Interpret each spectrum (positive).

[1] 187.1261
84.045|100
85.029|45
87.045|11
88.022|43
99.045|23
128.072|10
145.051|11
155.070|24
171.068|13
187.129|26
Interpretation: Tentative composition C9H19N2S+. The call may need more than this one scan. Some main peaks are unassigned, so the spectrum may be mixed. Retention 0.2 min.

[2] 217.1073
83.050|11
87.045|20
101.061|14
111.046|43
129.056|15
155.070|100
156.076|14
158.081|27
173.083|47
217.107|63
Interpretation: Tentative composition C9H14N4NaO+. This scan alone may not settle the call. Retention 0.1 min.

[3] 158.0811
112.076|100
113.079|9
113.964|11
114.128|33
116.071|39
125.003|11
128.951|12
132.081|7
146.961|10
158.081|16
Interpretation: [M+H]+ of C7H11NO3; a weak lead is N-acetylproline, CC(=O)N1CCCC1C(=O)O or something close to it. Estimated probability 0.52. Retention 0.6 min.
Peaks:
  158.081 = C7H12NO3+ (precursor)
  116.071 = C5H10NO2+ loss of C2H2O
  112.076 = C6H10NO+ loss of CH2O2
Possible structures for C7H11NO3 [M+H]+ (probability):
  N-acetylproline, CC(=O)N1CCCC1C(=O)O (49%)
  none of these (51%)

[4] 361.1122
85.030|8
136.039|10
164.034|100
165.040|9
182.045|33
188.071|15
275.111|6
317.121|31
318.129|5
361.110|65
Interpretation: Tentative composition C13H22NaO10+. This scan alone may not settle the call. Some main peaks are unassigned, so the spectrum may be mixed. Retention 0.7 min.

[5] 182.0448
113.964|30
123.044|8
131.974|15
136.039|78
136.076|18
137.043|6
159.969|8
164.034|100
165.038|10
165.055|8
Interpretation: [M+H]+ of C8H7NO4, probably DIBOA, O=C1C(O)Oc2ccccc2N1O. Estimated probability 0.75. Retention 0.8 min.
Peaks:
  164.034 = C8H6NO3+ loss of H2O
  136.039 = C7H6NO2+ loss of CH2O2
  123.044 = C7H7O2+ loss of CHNO2
Possible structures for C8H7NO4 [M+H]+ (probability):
  DIBOA, O=C1C(O)Oc2ccccc2N1O (75%)
  O=C1Nc2ccc(O)cc2OC1O (4%)
  none of these (21%)

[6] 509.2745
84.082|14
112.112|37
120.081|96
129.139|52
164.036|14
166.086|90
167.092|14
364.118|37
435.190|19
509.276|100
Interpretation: Ion C28H37N4O5+, likely [M+H]+ of C28H36N4O5; structure open. This scan alone may not settle the call. Estimated probability 0.80. Retention 0.7 min.
Peaks:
  509.276 = C28H37N4O5+ (precursor)
  166.086 = C9H12NO2+
  129.139 = C7H17N2+
  120.081 = C8H10N+
  112.112 = C7H14N+

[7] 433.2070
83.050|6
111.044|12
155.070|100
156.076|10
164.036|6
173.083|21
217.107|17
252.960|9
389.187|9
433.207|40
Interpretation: Tentatively Lactone G (AA-DEG), O=C1CCCCC(=O)OCCOCCO1 (C10H16O5, [2M+H]+). Another ion of the same compound would help confirm this. Estimated probability 0.58. Retention 0.9 min.
Peaks:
  433.207 = C20H33O10+ (precursor)
  217.107 = C10H17O5+
  155.070 = C8H11O3+
  111.044 = C6H7O2+
  83.050 = C5H7O+

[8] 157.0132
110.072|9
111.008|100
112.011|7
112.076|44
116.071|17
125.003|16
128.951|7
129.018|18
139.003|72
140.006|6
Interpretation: Ion formula C6H5O5+; adduct and structure open. This scan alone may not settle the call. Estimated probability 0.98. Retention 0.8 min.
Peaks:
  129.018 = C5H5O4+ loss of CO
  111.008 = C5H3O3+ loss of CH2O2
Possible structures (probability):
  Citric acid, O=C(O)CC(O)(CC(=O)O)C(=O)O as [M+H-2H2O]+ (30%)
  2-(2,5-dioxofuran-3-yl)acetic acid, O=C(O)CC1=CC(=O)OC1=O as [M+H]+ (15%)
  2,6-dioxo-3H-pyran-5-carboxylic acid, O=C1CC=C(C(=O)O)C(=O)O1 as [M+H]+ (8%)
  O=C1C=C(C(=O)O)CC(=O)O1 as [M+H]+ (7%)
  2-(3-hydroxy-5-oxofuran-2-ylidene)acetic acid, O=C(O)C=C1OC(=O)C=C1O as [M+H]+ (3%)
  none of these (37%)

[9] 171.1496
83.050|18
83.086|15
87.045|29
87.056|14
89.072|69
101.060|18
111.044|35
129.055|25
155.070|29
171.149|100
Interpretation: Tentative composition C9H19N2O+. Retention 0.1 min.

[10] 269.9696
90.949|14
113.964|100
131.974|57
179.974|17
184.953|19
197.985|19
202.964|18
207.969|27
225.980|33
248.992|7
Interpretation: Reads as inorganic or metal-containing ion. Estimated probability 0.80. Retention 0.6 min.

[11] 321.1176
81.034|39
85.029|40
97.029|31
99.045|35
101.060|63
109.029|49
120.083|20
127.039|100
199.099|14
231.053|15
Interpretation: Fragments with one fitting formula: 109.029 C6H5O2+, 101.060 C5H9O2+, 99.045 C5H7O2+, 97.029 C5H5O2+, 85.029 C4H5O2+, 81.034 C5H5O+. Retention 0.7 min.

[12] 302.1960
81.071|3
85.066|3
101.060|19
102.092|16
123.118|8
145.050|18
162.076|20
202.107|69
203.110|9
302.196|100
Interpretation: [M+H]+ of C15H27NO5, probably CC1(C)CC(O)CC(C)(C)N1CCOC(=O)CCC(=O)O. Estimated probability 0.70. Retention 0.7 min.
Peaks:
  302.196 = C15H28NO5+ (precursor)
  202.107 = C9H16NO4+
  162.076 = C6H12NO4+
  145.050 = C6H9O4+ (piece *CCOC(=O)CCC(=O)O)
  102.092 = C5H12NO+
  101.060 = C5H9O2+
  85.066 = C5H9O+
  81.071 = C6H9+
Possible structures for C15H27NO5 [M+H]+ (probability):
  CC1(C)CC(O)CC(C)(C)N1CCOC(=O)CCC(=O)O (70%)
  none of these (30%)

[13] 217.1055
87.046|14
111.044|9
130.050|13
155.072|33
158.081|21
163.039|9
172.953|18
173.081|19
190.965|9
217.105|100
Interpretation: Fragments with one fitting formula: 111.044 C6H7O2+. Retention 0.6 min.

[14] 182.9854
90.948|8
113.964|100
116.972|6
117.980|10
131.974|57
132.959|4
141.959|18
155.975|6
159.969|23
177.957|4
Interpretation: Reads as inorganic or metal-containing ion. Estimated probability 0.80. Retention 0.1 min.

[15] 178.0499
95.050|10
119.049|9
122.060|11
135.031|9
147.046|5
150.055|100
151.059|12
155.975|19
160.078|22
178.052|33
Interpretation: Ion C9H8NO3+, likely [M+H]+ of C9H7NO3; structure open. This scan alone may not settle the call. Estimated probability 0.77. Retention 0.5 min.
Peaks:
  178.052 = C9H8NO3+ (precursor)
  150.055 = C8H8NO2+ loss of CO
  122.060 = C7H8NO+ loss of C2O2
  119.049 = C8H7O+ loss of CHNO2
  95.050 = C6H7O+ loss of C3HNO2
Possible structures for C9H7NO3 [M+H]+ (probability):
  5-Methoxyisatin, COc1ccc2c(c1)C(=O)C(=O)N2 (19%)
  none of these (81%)

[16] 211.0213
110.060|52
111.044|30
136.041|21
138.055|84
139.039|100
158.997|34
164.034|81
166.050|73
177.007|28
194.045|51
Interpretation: Ion formula C7H8NaO6+; adduct and structure open. Another ion of the same compound would help confirm this. Some main peaks are unassigned, so the spectrum may be mixed. Retention 0.8 min.

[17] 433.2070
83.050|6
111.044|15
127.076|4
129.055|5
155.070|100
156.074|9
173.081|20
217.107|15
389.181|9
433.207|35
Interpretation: Tentatively 1,4,7,14,17,20-hexaoxacyclohexacosane-8,13,21,26-tetrone, O=C1CCCCC(=O)OCCOCCOC(=O)CCCCC(=O)OCCOCCO1 (C20H32O10, [M+H]+). Class: Carboxylic acids and derivatives. Estimated probability 0.67. Retention 0.2 min.
Peaks:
  433.207 = C20H33O10+ (precursor)
  389.181 = C18H29O9+ loss of C2H4O
  217.107 = C10H17O5+
  173.081 = C8H13O4+
  155.070 = C8H11O3+
  129.055 = C6H9O3+
  127.076 = C7H11O2+
  111.044 = C6H7O2+
  83.050 = C5H7O+
Possible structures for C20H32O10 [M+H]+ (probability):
  1,4,7,14,17,20-hexaoxacyclohexacosane-8,13,21,26-tetrone, O=C1CCCCC(=O)OCCOCCOC(=O)CCCCC(=O)OCCOCCO1 (67%)
  none of these (33%)

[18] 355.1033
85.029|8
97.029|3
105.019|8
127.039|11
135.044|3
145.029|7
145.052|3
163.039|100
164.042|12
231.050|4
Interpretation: [M+H]+ of C16H18O9; a weak lead is Chlorogenic Acid, O=C(C=Cc1ccc(O)c(O)c1)OC1CC(O)(C(=O)O)CC(O)C1O or something close to it. Estimated probability 0.67. Retention 0.8 min.
Peaks:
  163.039 = C9H7O3+
  145.029 = C9H5O2+
  127.039 = C6H7O3+
  105.019 = C3H5O4+
  85.029 = C4H5O2+
Possible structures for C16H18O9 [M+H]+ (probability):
  Chlorogenic Acid, O=C(C=Cc1ccc(O)c(O)c1)OC1CC(O)(C(=O)O)CC(O)C1O (44%)
  1-Caffeoylquinic acid, O=C(C=Cc1ccc(O)c(O)c1)OC1(C(=O)O)CC(O)C(O)C(O)C1 (22%)
  Cryptochlorogenic acid, O=C(C=Cc1ccc(O)c(O)c1)OC1C(O)CC(O)(C(=O)O)CC1O (9%)
  O=C(C=Cc1ccc(O)c(O)c1)C1C(O)C(O)C(O)CC1(O)C(=O)O (4%)
  O=COC1(O)CC(O)C(O)C(OC(=O)C=Cc2ccc(O)c(O)c2)C1 (4%)
  none of these (17%)

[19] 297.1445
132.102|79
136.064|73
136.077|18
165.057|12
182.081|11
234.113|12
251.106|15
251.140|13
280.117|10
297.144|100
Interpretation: [M+H]+ of C14H20N2O5; a weak lead is NCCCC(NC(Cc1ccc(O)cc1)C(=O)O)C(=O)O or something close to it. Estimated probability 0.50. Retention 0.6 min.
Peaks:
  297.144 = C14H21N2O5+ (precursor)
  251.140 = C13H19N2O3+ loss of CH2O2
  234.113 = C13H16NO3+ loss of CH5NO2
  182.081 = C9H12NO3+
  165.057 = C12H7N+•
  136.064 = C7H8N2O+•
  132.102 = C6H14NO2+
Possible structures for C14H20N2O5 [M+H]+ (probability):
  NCCCC(NC(Cc1ccc(O)cc1)C(=O)O)C(=O)O (41%)
  none of these (59%)

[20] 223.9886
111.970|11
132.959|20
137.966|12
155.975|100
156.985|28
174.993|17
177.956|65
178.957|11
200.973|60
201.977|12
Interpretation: Reads as inorganic or metal-containing ion. Estimated probability 0.80. Retention 0.2 min.

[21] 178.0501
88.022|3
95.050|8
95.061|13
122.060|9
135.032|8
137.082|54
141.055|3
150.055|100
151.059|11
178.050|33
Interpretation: Tentative composition C9H8NO3+. Estimated probability 0.89. Retention 0.1 min.
Peaks:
  178.050 = C9H8NO3+ (precursor)
  150.055 = C8H8NO2+ loss of CO
  122.060 = C7H8NO+ loss of C2O2
  95.050 = C6H7O+ loss of C3HNO2
Possible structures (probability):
  5-Methoxyisatin, COc1ccc2c(c1)C(=O)C(=O)N2 as [M+H]+ (9%)
  2-Hydroxy-7-methoxy-2H-1,4-benzoxazin-3(4H)-one, COc1ccc2c(c1)OC(O)C(=O)N2 as [M+H-H2O]+ (9%)
  none of these (82%)

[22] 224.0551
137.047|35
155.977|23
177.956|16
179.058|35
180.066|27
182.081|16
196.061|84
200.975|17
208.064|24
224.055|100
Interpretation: Ion formula C10H10NO5+; adduct and structure open. This scan alone may not settle the call. Estimated probability 0.96. Retention 0.7 min.
Peaks:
  224.055 = C10H10NO5+ (precursor)
  196.061 = C9H10NO4+ loss of CO
  180.066 = C9H10NO3+ loss of CO2
  179.058 = C9H9NO3+•
  137.047 = C7H7NO2+•

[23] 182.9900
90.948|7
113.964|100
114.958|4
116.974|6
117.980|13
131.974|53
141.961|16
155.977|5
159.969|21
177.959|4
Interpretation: Reads as inorganic or metal-containing ion. Estimated probability 0.80. Retention 0.1 min.

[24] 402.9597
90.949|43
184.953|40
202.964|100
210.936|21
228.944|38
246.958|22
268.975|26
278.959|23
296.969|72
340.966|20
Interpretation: Reads as inorganic or metal-containing ion. Estimated probability 0.80. Retention 0.6 min.

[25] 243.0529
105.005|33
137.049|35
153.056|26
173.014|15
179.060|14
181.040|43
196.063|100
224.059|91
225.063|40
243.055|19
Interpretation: Ion formula C11H12KN2O2+; adduct and structure open. Another ion of the same compound would help confirm this. Retention 0.7 min.

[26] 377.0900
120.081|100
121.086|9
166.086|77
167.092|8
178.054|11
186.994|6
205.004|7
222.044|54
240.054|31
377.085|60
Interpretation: Formula candidates: C18H18ClN2O5+, score 0.11. Fragments with one fitting formula: 120.081 C8H10N+. Retention 0.6 min.

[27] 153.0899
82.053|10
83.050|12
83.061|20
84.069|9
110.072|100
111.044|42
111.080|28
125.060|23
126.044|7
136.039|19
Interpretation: Tentative composition C9H13O2+. Retention 0.2 min.

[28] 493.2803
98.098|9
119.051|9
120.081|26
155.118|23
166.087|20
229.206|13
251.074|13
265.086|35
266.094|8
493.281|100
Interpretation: Tentative composition C28H37N4O4+. Estimated probability 0.56. Retention 0.7 min.
Peaks:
  493.281 = C28H37N4O4+ (precursor)
  266.094 = C15H12N3O2+
  265.086 = C17H13O3+
  166.087 = C9H12NO2+
  155.118 = C8H15N2O+
  120.081 = C8H10N+
Possible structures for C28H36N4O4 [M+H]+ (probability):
  O=C1C2c3cc(ccc3OC2c2ccc(O)cc2)C2CC(O)=NCCCN1CCCCNCCCN2 (19%)
  O=C1CC2NCCCNCCCCN(CCCN1)C(=O)C=Cc1ccc(O)c(c1)Oc1ccc2cc1 (12%)
  none of these (69%)

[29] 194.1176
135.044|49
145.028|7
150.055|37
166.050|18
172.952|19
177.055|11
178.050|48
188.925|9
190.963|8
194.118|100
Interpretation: Tentative composition C11H16NO2+. Retention 0.8 min.

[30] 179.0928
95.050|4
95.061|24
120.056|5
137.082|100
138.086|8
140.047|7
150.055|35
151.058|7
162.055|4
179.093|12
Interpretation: Tentative composition C8H11N4O+. Estimated probability 0.71. Retention 0.2 min.
Peaks:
  179.093 = C8H11N4O+ (precursor)
  150.055 = C6H6N4O+•
  137.082 = C6H9N4+ loss of C2H2O
  120.056 = C6H6N3+ loss of C2H5NO
  95.061 = C5H7N2+ loss of C3H4N2O

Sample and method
Species: Zea mays
Mass spectrometer: Q-Exactive
Method: Q-Exactive LC-MS/MS
Health: healthy
Study: 3D-Maize I
Tags: Maize, Metabolomics, LC-MS/MS
Repository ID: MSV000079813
